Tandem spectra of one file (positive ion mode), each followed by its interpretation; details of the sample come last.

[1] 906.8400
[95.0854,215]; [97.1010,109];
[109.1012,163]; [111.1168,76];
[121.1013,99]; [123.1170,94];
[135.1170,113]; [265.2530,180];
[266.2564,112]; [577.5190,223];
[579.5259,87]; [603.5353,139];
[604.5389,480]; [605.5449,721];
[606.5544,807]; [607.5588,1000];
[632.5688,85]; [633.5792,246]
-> Best ion formula, uncertain: C57H110NO6+. The selected precursor is its M+2 isotope peak. Observed at 28.5 min.

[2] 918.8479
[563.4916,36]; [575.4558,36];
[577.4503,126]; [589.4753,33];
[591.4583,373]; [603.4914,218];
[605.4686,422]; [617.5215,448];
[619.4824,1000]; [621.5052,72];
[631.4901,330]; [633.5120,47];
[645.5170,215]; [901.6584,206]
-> Best ion formula, uncertain: C58H112NO6+. Some main peaks are unassigned, so the spectrum may be mixed. Observed at 28.6 min.

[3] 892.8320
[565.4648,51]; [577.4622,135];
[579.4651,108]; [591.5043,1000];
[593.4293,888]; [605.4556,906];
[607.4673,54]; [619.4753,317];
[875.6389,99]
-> Best ion formula, uncertain: C56H110NO6+. Some main peaks are unassigned, so the spectrum may be mixed. Observed at 28.6 min.

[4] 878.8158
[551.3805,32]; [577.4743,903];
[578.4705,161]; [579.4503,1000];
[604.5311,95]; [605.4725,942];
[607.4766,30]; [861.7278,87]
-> Best ion formula, uncertain: C55H108NO6+. Some main peaks are unassigned, so the spectrum may be mixed. Observed at 28.6 min.

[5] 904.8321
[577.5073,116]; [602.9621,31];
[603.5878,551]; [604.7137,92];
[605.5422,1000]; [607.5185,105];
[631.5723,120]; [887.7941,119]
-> Ion formula C57H110NO6+; adduct and structure open. This scan alone may not settle the call. Observed at 28.7 min.

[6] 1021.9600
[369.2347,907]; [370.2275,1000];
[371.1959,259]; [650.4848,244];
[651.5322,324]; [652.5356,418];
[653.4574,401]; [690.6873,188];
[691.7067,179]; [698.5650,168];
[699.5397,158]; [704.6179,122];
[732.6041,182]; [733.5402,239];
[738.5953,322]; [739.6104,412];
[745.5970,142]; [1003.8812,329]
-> Best ion formula, uncertain: C72H123O2+. The selected precursor is its M+2 isotope peak. Observed at 28.8 min.

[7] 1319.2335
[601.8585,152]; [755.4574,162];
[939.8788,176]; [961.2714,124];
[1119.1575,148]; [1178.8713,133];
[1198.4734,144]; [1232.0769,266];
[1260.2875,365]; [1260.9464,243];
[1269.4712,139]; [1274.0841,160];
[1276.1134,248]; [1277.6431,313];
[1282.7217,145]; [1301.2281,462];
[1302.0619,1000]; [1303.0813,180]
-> Best ion formula, uncertain: C90H160NO4+. This ion alone may not settle the call. Observed at 28.9 min.

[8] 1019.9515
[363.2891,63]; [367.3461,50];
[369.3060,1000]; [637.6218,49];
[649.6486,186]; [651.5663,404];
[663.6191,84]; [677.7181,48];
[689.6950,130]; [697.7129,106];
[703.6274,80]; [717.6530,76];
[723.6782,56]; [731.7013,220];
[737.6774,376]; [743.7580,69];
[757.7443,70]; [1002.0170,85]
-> Best ion formula, uncertain: C72H123O2+. This scan alone may not settle the call. Some main peaks are unassigned, so the spectrum may be mixed. Observed at 28.9 min.

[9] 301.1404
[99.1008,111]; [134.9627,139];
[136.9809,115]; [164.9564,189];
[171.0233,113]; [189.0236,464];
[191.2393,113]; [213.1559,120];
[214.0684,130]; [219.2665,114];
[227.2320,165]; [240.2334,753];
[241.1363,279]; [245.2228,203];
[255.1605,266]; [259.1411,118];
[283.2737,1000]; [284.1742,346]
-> Best ion formula, uncertain: C16H22NaO4+. This scan alone may not settle the call. Some main peaks are unassigned, so the spectrum may be mixed. Observed at 29.0 min.

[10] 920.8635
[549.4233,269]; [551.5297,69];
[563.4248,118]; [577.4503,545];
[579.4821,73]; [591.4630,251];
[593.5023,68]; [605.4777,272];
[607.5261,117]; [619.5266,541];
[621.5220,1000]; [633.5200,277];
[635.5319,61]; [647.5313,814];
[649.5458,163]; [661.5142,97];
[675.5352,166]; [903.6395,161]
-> Best ion formula, uncertain: C58H114NO6+. Some main peaks are unassigned, so the spectrum may be mixed. Observed at 29.1 min.

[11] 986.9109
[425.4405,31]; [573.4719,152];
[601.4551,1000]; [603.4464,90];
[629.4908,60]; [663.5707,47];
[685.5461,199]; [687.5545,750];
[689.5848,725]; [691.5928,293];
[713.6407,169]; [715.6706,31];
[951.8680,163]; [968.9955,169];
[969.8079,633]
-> Best ion formula, uncertain: C63H120NO6+. Some main peaks are unassigned, so the spectrum may be mixed. Observed at 29.4 min.

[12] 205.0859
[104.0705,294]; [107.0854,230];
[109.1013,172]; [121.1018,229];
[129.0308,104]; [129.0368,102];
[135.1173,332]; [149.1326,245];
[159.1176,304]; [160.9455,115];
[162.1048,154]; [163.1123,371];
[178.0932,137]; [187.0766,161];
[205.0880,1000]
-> Best ion formula, uncertain: C12H13O3+. This scan alone may not settle the call. Observed at 29.4 min.

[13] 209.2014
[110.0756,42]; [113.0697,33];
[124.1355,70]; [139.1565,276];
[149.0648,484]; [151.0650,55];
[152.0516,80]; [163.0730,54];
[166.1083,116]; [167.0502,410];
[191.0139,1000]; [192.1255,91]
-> Ion formula C13H25N2+; adduct and structure open. This scan alone may not settle the call. Some main peaks are unassigned, so the spectrum may be mixed. Observed at 29.7 min.

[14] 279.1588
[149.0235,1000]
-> Ion C16H23O4+, likely [M+H]+ of C16H22O4; structure open. Class: Benzene and substituted derivatives. Observed at 29.7 min.
Ranked candidates for C16H22O4 [M+H]+: Dibutyl phthalate, CCCCOC(=O)c1ccccc1C(=O)OCCCC 27%; Diisobutyl phthalate, CC(C)COC(=O)c1ccccc1C(=O)OCC(C)C 6%; Octyl hydrogen phthalate, CCCCCCCCOC(=O)c1ccccc1C(=O)O 6%; none of these 61%
Peaks: 149.0235 = C8H5O3+

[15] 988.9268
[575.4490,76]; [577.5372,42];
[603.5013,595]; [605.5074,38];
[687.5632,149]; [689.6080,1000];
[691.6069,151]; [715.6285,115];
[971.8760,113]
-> Ion formula C63H122NO6+; adduct and structure open. This scan alone may not settle the call. Observed at 29.8 min.

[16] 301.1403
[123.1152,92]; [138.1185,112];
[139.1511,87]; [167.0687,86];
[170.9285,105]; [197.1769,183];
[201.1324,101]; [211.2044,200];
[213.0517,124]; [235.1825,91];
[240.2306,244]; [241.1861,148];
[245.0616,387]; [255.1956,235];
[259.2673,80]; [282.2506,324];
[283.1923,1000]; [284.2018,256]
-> Best ion formula, uncertain: C16H22NaO4+. This scan alone may not settle the call. Some main peaks are unassigned, so the spectrum may be mixed. Observed at 29.8 min.

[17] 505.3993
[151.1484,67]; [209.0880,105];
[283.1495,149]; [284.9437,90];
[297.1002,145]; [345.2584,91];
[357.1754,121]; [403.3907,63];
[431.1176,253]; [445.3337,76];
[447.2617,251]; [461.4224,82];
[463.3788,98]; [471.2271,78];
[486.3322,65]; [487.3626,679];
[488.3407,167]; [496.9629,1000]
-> Best ion formula, uncertain: C30H53N2O4+. This scan alone may not settle the call. Some main peaks are unassigned, so the spectrum may be mixed. Observed at 30.1 min.

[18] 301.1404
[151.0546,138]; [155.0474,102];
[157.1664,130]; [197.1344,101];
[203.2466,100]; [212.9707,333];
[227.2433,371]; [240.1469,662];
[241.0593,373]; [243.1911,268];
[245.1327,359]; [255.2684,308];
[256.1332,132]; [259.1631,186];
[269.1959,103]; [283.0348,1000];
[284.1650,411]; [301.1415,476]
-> Best ion formula, uncertain: C16H22NaO4+. This scan alone may not settle the call. Some main peaks are unassigned, so the spectrum may be mixed. Observed at 30.1 min.

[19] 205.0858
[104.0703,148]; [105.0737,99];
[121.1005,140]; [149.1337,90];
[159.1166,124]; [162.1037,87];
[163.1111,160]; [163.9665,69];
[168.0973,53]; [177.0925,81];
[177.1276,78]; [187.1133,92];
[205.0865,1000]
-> Best ion formula, uncertain: C12H13O3+. This scan alone may not settle the call. Observed at 30.2 min.

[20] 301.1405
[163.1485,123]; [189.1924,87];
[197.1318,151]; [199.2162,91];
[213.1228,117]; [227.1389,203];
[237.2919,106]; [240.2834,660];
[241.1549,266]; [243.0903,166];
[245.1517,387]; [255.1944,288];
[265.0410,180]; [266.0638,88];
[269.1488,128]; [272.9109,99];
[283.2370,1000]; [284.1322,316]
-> Best ion formula, uncertain: C16H22NaO4+. Some main peaks are unassigned, so the spectrum may be mixed. Observed at 30.5 min.

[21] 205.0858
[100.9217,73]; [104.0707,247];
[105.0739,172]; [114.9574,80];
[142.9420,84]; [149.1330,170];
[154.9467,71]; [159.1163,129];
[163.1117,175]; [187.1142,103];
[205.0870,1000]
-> Best ion formula, uncertain: C12H13O3+. This scan alone may not settle the call. Observed at 30.8 min.

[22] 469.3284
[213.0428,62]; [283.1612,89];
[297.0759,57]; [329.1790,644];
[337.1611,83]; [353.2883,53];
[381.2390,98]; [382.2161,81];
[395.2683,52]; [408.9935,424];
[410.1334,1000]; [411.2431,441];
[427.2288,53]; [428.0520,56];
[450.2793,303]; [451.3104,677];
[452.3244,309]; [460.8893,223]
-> Best ion formula, uncertain: C28H46NaO4+. This ion alone may not settle the call. Some main peaks are unassigned, so the spectrum may be mixed. Observed at 30.8 min.

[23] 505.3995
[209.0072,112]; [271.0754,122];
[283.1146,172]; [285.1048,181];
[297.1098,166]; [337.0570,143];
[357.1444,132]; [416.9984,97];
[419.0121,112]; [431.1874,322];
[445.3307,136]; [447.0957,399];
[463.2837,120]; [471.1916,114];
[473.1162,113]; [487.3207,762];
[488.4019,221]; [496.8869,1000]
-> Best ion formula, uncertain: C30H53N2O4+. This scan alone may not settle the call. Some main peaks are unassigned, so the spectrum may be mixed. Observed at 31.0 min.

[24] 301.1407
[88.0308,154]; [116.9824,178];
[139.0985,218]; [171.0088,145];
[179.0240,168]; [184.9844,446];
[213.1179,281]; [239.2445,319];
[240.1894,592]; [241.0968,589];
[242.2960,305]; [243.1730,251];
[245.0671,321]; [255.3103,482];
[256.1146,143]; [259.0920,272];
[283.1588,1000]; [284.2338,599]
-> Best ion formula, uncertain: C16H22NaO4+. This scan alone may not settle the call. Some main peaks are unassigned, so the spectrum may be mixed. Observed at 31.0 min.

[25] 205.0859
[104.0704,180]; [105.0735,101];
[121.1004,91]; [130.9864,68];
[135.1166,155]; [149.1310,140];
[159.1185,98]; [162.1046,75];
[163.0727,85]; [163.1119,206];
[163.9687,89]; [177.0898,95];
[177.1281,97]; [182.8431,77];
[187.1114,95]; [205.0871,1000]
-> Best ion formula, uncertain: C12H13O3+. This scan alone may not settle the call. Observed at 31.1 min.

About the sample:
Sample origin: Homo sapiens
Acquired on: LTQ Velos ETD
Study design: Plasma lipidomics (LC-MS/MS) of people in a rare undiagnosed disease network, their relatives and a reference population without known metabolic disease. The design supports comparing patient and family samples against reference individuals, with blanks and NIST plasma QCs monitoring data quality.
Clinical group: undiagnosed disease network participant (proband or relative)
Method: LC-MS/MS lipidomics positive mode
Material: blood plasma
Study: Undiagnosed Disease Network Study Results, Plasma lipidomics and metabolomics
